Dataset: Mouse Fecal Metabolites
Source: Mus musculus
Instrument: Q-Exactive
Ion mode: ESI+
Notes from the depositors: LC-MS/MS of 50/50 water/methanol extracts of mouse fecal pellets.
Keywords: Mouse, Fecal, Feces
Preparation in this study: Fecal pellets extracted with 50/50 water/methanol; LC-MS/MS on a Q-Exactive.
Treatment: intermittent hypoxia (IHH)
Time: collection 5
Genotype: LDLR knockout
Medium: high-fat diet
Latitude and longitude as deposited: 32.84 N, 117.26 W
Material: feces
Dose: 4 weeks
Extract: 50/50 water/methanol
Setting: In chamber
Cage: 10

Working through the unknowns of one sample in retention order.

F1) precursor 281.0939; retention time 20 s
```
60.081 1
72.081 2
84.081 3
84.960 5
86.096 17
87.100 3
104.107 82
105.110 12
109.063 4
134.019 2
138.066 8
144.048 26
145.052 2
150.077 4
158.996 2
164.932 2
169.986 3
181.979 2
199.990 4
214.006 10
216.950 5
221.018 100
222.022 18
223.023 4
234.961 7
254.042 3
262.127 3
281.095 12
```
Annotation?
[M+Na]+ of C8H20NO6P; best candidate, uncertain: Glycero-3-phosphocholine, C[N+](C)(C)CCOP(=O)([O-])OCC(O)CO. What was isolated is the M+1 isotope of that ion.

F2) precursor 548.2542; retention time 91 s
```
70.066 16 "C4H8N+"
72.082 11 "C4H10N+"
74.061 5 "C3H8NO+"
84.045 30 "C4H6NO+"
86.097 67 "C5H12N+"
98.004 5
102.055 100 "C4H8NO2+"
103.059 5
126.057 10
130.042 6
130.051 26 "C8H6N2+•"
132.102 54 "C6H14NO2+"
155.081 62 "C7H11N2O2+"
168.070 5
171.079 10 "C10H9N3+•"
173.092 46 "C7H13N2O3+"
173.130 10
183.077 63 "C8H11N2O3+"
199.074 28
201.087 49 "C8H13N2O4+"
201.127 7 "C14H17O+"
217.085 19 "C13H13O3+"
219.137 32 "C14H19O2+"
284.126 11
312.122 9
330.134 21
399.379 5
411.465 5
```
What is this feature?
Likely formula C22H37N5O11 ([M+H]+, ion C22H38N5O11+).

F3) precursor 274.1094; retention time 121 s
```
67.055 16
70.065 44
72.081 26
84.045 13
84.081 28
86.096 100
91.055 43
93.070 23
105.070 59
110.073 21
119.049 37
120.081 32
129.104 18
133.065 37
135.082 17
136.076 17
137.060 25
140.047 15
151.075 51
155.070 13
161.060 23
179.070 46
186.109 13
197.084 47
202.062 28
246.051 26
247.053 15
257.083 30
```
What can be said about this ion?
Losses from the precursor: NH3 to 257.083. By mass alone: 120.081 C8H10N+, 105.070 C8H9+, 93.070 C7H9+, 91.055 C7H7+, 86.096 C5H12N+, 84.081 C5H10N+, 84.045 C4H6NO+, 72.081 C4H10N+, 70.065 C4H8N+, 67.055 C5H7+. Often a marker: 120.081 (phenylalanine immonium), 91.055 (benzyl or tropylium), 86.096 (leucine or isoleucine immonium); isomers are possible. Tentative formulas, best first: C12H20NO4S+ 0.23.

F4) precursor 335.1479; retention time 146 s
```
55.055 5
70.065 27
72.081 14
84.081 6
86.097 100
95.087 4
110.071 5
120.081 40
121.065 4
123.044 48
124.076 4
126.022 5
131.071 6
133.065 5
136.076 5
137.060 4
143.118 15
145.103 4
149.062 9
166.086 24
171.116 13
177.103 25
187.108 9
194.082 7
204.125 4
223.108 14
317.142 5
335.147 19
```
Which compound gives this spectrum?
By mass alone: 131.071 C6H11O3+, 120.081 C8H10N+, 86.097 C5H12N+, 84.081 C5H10N+, 72.081 C4H10N+, 70.065 C4H8N+. Often a marker: 120.081 (phenylalanine immonium), 86.097 (leucine or isoleucine immonium), 70.065 (proline immonium); isomers are possible.

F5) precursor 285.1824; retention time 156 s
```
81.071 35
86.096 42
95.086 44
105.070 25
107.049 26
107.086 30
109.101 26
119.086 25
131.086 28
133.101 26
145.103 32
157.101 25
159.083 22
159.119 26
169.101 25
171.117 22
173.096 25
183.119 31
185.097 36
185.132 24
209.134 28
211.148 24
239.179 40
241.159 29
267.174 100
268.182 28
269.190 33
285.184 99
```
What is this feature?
By mass alone: 133.101 C10H13+, 131.086 C10H11+, 119.086 C9H11+, 109.101 C8H13+, 107.086 C8H11+, 105.070 C8H9+, 95.086 C7H11+, 86.096 C5H12N+, 81.071 C6H9+. Often a marker: 86.096 (leucine or isoleucine immonium); isomers are possible.

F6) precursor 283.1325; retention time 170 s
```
81.070 3
95.086 3
105.070 5 "C8H9+ (C10H10O3 lost)"
107.049 51 "C7H7O+ (C11H12O2 lost)"
108.052 4
121.065 11 "C8H9O+ (C10H10O2 lost)"
123.044 100 "C7H7O2+ (C11H12O lost)"
124.048 8
133.065 65 "C9H9O+ (C9H10O2 lost)"
134.068 7
135.080 3
137.060 4 "C8H9O2+ (C10H10O lost)"
145.065 6 "C10H9O+ (C8H10O2 lost)"
147.081 6 "C10H11O+ (C8H8O2 lost)"
149.060 15 "C9H9O2+ (C9H10O lost)"
157.065 4
159.080 5 "C11H11O+ (C7H8O2 lost)"
161.096 3
163.075 10 "C10H11O2+ (C8H8O lost)"
171.080 9 "C12H11O+ (C6H8O2 lost)"
173.096 8 "C12H13O+ (C6H6O2 lost)"
175.076 10 "C11H11O2+ (C7H8O lost)"
187.112 4 "C13H15O+ (C5H4O2 lost)"
189.091 3
211.112 3
213.127 3
267.174 7
283.133 25 "precursor"
```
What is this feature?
The ion is C18H19O3+. A better scan would help confirm this.

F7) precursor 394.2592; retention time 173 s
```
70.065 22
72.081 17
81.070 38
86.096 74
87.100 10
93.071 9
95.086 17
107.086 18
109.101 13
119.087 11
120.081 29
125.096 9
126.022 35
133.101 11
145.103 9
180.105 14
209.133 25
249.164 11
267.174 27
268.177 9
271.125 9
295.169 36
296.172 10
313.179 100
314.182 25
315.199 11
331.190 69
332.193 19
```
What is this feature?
By mass alone: 133.101 C10H13+, 120.081 C8H10N+, 109.101 C8H13+, 107.086 C8H11+, 95.086 C7H11+, 93.071 C7H9+, 86.096 C5H12N+, 81.070 C6H9+, 72.081 C4H10N+, 70.065 C4H8N+. Often a marker: 120.081 (phenylalanine immonium), 86.096 (leucine or isoleucine immonium), 70.065 (proline immonium); isomers are possible. Tentative formulas, best first: C22H36NO5+ 0.47.

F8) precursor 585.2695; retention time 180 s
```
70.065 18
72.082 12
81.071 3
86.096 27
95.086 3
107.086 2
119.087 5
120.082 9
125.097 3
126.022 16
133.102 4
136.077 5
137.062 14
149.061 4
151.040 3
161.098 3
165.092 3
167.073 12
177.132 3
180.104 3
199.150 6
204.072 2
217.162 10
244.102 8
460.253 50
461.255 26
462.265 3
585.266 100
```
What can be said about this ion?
By mass alone: 136.077 C8H10NO+, 133.102 C10H13+, 119.087 C9H11+, 95.086 C7H11+, 86.096 C5H12N+, 81.071 C6H9+, 72.082 C4H10N+, 70.065 C4H8N+. Often a marker: 86.096 (leucine or isoleucine immonium), 70.065 (proline immonium); isomers are possible.

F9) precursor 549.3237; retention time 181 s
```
70.066 23 "C4H8N+"
72.082 10 "C4H10N+"
81.070 4 "C6H9+"
86.096 30 "C5H12N+"
95.086 6 "C7H11+"
107.087 9 "C8H11+"
119.087 7
120.082 5 "C8H10N+"
121.102 5
123.082 4 "C8H11O+"
126.022 100 "C2H8NO3S+"
136.077 5
137.061 10
159.119 12
173.132 5 "C13H17+"
197.134 4
201.127 4 "C14H17O+"
208.065 7 "C7H14NO4S+"
317.230 5
335.236 17
336.246 5
343.172 12
353.248 16
460.261 20 "C22H40N2O6S+•"
478.264 22 "C26H40NO5S+ (H9NO3 lost)"
479.273 4
496.272 23 "C26H42NO6S+ (2 H2O + NH3 lost)"
514.290 8
```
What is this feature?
Best ion formula, uncertain: C26H49N2O8S+. This ion alone may not settle the call.

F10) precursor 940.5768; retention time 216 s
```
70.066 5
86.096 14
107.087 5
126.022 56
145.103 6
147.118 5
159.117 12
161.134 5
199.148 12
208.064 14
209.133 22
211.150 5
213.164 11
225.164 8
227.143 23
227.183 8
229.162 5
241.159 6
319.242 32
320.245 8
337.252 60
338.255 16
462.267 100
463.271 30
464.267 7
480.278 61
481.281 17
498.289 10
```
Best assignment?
By mass alone: 159.117 C12H15+, 86.096 C5H12N+, 70.066 C4H8N+.

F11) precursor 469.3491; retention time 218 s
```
59.050 53 "C3H7O+"
69.070 36 "C5H9+"
81.070 69 "C6H9+"
93.070 44 "C7H9+"
95.085 79 "C7H11+"
105.070 37 "C8H9+"
107.086 69 "C8H11+"
109.065 33 "C7H9O+"
109.101 64 "C8H13+"
115.075 44 "C6H11O2+"
119.086 54 "C9H11+"
121.103 73
133.101 64 "C10H13+"
135.117 37 "C10H15+"
145.102 49 "C11H13+"
147.117 58 "C11H15+"
157.102 42 "C12H13+"
159.117 56 "C12H15+"
161.132 43 "C12H17+"
171.119 44
173.132 51 "C13H17+"
187.148 33 "C14H19+"
199.151 44
253.195 42 "C19H25+"
255.214 38
271.205 42
345.144 100
397.309 34 "C27H41O2+ (H8O4 lost)"
```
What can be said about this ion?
Likely formula C27H48O6 ([M+H]+, ion C27H49O6+). Likely class: Steroids and steroid derivatives. A better scan would help confirm this.

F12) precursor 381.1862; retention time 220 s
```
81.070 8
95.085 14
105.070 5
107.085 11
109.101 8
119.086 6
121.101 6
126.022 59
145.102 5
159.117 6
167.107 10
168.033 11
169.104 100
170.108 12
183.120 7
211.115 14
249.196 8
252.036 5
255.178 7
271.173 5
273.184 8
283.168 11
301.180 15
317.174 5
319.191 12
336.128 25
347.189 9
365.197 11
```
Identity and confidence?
Losses from the precursor: C2H7N to 336.128. By mass alone: 159.117 C12H15+, 145.102 C11H13+, 121.101 C9H13+, 119.086 C9H11+, 109.101 C8H13+, 107.085 C8H11+, 105.070 C8H9+, 95.085 C7H11+, 81.070 C6H9+.

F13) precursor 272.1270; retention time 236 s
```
67.054 3 "C5H7+"
81.070 11 "C6H9+ (C10H9NO3 lost)"
83.086 3 "C6H11+ (C10H7NO3 lost)"
93.070 3 "C7H9+ (C9H9NO3 lost)"
95.085 10 "C7H11+ (C9H7NO3 lost)"
105.070 3 "C8H9+ (C8H9NO3 lost)"
109.101 2 "C8H13+ (C8H5NO3 lost)"
113.964 4
119.086 5 "C9H11+ (C7H7NO3 lost)"
120.081 2 "C8H10N+ (C8H8O3 lost)"
121.101 3 "C9H13+ (C7H5NO3 lost)"
133.103 3
135.117 5 "C10H15+ (C6H3NO3 lost)"
137.133 19
145.102 2 "C11H13+ (C5H5NO3 lost)"
159.117 2 "C12H15+ (C4H3NO3 lost)"
161.132 10
179.143 9
212.107 3 "C14H14NO+ (C2H4O2 lost)"
215.119 3
224.125 4
226.102 4
233.130 2
242.135 3
254.117 9 "C16H16NO2+ (H2O lost)"
257.104 3 "C15H15NO3+•"
257.157 5
272.128 100 "precursor"
```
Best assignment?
Best ion formula, uncertain: C16H18NO3+.

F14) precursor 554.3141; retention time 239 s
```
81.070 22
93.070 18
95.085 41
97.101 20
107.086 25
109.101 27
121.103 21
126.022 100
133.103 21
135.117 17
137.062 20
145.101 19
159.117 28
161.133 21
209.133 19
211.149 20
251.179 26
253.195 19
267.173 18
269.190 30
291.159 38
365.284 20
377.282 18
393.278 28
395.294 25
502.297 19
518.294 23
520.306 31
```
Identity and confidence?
Losses from the precursor: 2 H2O to 518.294. By mass alone: 161.133 C12H17+, 159.117 C12H15+, 145.101 C11H13+, 135.117 C10H15+, 109.101 C8H13+, 107.086 C8H11+, 97.101 C7H13+, 95.085 C7H11+, 93.070 C7H9+, 81.070 C6H9+. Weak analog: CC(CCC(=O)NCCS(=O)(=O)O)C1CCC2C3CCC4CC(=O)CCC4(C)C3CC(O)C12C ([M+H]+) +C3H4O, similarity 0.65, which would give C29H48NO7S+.

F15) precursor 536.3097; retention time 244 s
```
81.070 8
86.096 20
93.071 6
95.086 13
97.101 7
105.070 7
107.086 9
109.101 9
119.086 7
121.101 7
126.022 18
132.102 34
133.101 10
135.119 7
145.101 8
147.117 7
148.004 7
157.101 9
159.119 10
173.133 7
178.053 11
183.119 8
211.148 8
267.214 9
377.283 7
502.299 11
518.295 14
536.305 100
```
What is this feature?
By mass alone: 173.133 C13H17+, 157.101 C12H13+, 147.117 C11H15+, 145.101 C11H13+, 133.101 C10H13+, 121.101 C9H13+, 119.086 C9H11+, 109.101 C8H13+, 107.086 C8H11+, 105.070 C8H9+, 97.101 C7H13+, 95.086 C7H11+, 93.071 C7H9+, 86.096 C5H12N+, 81.070 C6H9+. Often a marker: 86.096 (leucine or isoleucine immonium); isomers are possible.
